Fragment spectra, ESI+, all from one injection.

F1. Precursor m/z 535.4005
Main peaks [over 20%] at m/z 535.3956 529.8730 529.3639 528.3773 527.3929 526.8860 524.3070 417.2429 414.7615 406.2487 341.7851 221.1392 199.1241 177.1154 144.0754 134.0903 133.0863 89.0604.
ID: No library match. Formula: undetermined. Small ions: 133.0863 C6H13O3+. Possible markers: 133.0863 (polyethylene glycol unit). Eluted at 480 s.

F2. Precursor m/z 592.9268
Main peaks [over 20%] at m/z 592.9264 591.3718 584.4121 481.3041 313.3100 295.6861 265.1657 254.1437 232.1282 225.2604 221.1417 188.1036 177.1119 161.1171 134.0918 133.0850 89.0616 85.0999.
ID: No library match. Formula: undetermined. Small ions: 161.1171 C8H17O3+. Eluted at 475 s.

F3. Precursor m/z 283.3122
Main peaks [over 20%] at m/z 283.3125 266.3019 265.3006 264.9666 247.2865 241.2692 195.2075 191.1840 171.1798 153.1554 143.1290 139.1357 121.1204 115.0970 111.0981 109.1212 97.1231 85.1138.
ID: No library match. Formula: undetermined. Precursor loses H2O to 265.3006. Eluted at 482 s.

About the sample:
Organism or sample type: Homo sapiens
Acquired on: maXis
Sample metadata: clinical group: healthy; method: C18 reverse phase, ESI positive, maXis; extract: ethanol-water (1:1); material: skin swab
Dataset: Metabolites of psoriasis vs healthy skin Pilot study
MassIVE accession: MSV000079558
